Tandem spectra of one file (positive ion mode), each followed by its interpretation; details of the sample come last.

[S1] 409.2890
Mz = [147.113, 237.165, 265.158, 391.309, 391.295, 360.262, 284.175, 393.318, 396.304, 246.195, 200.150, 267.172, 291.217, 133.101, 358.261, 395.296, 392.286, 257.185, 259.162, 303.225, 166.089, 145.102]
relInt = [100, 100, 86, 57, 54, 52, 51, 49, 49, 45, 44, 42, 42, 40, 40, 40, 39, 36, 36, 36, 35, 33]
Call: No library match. Formula: undetermined. Small ions: 147.113 C6H15N2O2+, 145.102 C11H13+, 133.101 C10H13+. Retention 6.8 min.

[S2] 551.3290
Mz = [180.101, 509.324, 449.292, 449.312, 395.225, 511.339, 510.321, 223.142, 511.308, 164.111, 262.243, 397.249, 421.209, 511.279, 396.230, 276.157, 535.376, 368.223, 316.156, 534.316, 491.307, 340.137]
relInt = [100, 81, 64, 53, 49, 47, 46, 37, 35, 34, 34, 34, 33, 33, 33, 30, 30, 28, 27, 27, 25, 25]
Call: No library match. Formula: undetermined. Precursor loses C2H4O2 to 491.307. Retention 6.9 min.

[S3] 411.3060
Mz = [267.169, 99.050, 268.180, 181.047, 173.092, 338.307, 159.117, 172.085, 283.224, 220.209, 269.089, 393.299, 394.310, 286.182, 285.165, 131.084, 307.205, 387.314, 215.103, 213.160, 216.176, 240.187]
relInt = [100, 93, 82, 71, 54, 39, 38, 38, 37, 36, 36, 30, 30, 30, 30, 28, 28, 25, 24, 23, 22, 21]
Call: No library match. Formula: undetermined. Small ions: 173.092 C7H13N2O3+, 159.117 C12H15+. Retention 6.9 min.

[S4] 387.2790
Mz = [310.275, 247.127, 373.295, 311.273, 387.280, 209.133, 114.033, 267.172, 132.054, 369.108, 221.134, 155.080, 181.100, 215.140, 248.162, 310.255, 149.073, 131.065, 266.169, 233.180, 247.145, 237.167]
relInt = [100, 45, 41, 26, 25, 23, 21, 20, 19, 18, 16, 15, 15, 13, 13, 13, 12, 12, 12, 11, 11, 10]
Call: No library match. Formula: undetermined. Retention 7.1 min.

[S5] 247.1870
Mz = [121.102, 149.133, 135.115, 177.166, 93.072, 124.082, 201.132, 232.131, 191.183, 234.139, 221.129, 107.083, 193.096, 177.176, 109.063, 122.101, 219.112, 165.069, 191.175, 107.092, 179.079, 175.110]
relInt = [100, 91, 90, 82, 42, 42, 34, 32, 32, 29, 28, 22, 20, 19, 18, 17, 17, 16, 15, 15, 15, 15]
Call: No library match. Formula: undetermined. Retention 7.0 min.

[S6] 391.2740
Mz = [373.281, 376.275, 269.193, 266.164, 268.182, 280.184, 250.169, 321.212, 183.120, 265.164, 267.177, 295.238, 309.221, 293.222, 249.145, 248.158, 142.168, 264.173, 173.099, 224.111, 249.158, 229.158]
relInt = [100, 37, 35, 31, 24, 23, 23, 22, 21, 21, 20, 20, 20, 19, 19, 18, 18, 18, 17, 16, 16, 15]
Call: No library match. Formula: undetermined. Retention 7.0 min.

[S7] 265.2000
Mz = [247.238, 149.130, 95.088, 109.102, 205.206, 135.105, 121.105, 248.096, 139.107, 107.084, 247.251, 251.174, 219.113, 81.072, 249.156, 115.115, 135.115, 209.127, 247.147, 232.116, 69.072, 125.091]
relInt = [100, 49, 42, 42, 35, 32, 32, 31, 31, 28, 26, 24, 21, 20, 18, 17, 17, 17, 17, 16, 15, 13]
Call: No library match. Formula: undetermined. Small ions: 109.102 C8H13+. Retention 7.0 min.

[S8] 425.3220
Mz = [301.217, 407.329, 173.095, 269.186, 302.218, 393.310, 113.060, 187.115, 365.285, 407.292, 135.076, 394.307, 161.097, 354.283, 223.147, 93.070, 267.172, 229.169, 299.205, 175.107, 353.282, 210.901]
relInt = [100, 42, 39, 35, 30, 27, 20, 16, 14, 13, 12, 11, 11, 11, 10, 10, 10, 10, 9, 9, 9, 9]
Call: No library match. Formula: undetermined. Small ions: 113.060 C6H9O2+, 93.070 C7H9+. Retention 7.0 min.

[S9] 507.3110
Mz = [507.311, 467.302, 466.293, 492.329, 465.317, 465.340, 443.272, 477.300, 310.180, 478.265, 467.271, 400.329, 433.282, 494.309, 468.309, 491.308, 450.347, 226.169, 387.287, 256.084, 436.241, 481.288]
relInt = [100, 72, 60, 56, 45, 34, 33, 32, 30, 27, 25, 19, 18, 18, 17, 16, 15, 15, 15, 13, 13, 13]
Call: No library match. Formula: undetermined. Precursor loses CH2O to 477.300. Retention 6.9 min.

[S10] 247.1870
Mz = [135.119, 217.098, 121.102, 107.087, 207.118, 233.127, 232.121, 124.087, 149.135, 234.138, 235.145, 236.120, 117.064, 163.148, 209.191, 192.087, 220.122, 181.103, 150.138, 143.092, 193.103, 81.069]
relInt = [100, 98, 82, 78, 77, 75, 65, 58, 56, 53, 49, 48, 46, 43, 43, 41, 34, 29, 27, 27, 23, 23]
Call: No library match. Formula: undetermined. Retention 7.0 min.

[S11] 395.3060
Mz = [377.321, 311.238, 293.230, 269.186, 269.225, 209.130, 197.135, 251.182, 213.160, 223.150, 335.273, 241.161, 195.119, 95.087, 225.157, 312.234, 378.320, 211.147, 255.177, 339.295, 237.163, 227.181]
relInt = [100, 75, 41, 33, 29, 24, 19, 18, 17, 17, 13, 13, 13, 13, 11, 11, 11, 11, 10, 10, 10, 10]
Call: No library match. Formula: undetermined. Retention 7.1 min.

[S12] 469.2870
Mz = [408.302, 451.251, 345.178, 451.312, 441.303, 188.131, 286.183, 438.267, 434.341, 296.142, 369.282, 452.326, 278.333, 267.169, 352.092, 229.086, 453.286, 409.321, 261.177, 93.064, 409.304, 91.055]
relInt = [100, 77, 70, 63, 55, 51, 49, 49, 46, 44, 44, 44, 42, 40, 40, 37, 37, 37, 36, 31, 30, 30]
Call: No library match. Formula: undetermined. Retention 6.8 min.

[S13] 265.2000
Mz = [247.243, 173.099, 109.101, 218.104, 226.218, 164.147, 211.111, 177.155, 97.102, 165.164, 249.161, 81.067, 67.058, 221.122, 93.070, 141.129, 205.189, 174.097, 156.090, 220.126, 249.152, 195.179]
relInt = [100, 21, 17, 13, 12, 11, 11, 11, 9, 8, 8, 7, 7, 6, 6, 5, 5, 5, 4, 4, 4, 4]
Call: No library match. Formula: undetermined. Small ions: 165.164 C12H21+, 109.101 C8H13+, 97.102 C7H13+, 93.070 C7H9+. Retention 7.0 min.

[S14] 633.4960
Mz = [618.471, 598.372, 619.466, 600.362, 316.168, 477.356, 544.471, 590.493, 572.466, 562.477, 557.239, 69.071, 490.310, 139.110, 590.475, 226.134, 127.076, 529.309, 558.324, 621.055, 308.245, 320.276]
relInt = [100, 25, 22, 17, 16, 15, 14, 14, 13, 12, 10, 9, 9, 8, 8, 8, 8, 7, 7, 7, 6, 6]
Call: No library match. Formula: undetermined. Small ions: 127.076 C7H11O2+. Retention 7.1 min.

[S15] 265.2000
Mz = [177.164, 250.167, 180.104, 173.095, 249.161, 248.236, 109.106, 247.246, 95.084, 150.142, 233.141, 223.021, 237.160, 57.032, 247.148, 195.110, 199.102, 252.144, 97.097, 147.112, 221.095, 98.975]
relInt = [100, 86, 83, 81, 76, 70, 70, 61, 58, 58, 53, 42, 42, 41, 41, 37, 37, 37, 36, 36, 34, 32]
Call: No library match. Formula: undetermined. Retention 7.0 min.

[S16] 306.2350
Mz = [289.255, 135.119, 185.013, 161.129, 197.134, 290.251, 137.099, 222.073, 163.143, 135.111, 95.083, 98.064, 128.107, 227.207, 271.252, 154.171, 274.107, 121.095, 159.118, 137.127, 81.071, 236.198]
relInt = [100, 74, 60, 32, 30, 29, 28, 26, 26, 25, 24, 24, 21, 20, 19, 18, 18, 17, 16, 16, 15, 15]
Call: Likely siloxane background ion. A better scan would help confirm this. Retention 6.8 min.

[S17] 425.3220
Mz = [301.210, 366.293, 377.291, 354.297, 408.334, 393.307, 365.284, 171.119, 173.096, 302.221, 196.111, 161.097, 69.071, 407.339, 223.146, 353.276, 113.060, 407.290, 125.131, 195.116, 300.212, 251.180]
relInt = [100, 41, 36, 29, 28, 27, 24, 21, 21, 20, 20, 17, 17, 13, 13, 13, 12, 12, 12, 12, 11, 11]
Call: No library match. Formula: undetermined. Small ions: 113.060 C6H9O2+, 69.071 C5H9+. Retention 7.0 min.

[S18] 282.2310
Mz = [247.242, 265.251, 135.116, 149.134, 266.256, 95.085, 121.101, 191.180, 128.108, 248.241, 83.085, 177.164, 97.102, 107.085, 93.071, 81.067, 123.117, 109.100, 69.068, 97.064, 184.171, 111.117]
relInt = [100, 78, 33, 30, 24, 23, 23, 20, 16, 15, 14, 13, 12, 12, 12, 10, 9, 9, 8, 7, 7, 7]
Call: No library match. Formula: undetermined. Retention 7.0 min.

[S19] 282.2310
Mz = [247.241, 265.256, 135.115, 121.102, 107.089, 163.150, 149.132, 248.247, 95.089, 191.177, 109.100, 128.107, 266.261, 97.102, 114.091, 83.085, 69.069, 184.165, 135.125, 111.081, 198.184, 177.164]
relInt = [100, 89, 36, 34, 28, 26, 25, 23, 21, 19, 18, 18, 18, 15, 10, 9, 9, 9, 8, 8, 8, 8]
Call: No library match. Formula: undetermined. Retention 7.0 min.

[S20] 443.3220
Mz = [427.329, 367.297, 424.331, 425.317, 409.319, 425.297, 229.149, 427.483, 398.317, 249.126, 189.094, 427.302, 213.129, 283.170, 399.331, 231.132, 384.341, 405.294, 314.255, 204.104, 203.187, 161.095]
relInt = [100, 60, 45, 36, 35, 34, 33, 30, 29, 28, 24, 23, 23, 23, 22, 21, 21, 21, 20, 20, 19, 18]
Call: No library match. Formula: undetermined. Precursor loses CO2 to 399.331. Retention 6.9 min.

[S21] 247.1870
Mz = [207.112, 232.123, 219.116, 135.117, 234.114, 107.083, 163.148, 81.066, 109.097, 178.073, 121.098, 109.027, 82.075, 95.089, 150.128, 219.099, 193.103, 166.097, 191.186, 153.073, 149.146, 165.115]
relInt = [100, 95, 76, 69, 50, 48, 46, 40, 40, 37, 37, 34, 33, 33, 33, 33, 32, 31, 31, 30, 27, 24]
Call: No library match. Formula: undetermined. Retention 7.0 min.

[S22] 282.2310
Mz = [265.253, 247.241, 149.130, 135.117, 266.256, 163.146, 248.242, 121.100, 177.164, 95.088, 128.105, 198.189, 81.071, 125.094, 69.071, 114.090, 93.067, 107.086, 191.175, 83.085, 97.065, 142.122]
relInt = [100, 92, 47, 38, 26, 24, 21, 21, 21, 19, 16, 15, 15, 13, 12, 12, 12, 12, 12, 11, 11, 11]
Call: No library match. Formula: undetermined. Retention 7.0 min.

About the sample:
Organism or sample type: Lecanicillium psalliotae
MS platform: Xevo TQ MS
Strain: H35
Medium: brown rice
Study: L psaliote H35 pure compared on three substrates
Keywords: Hyperparasite fungi
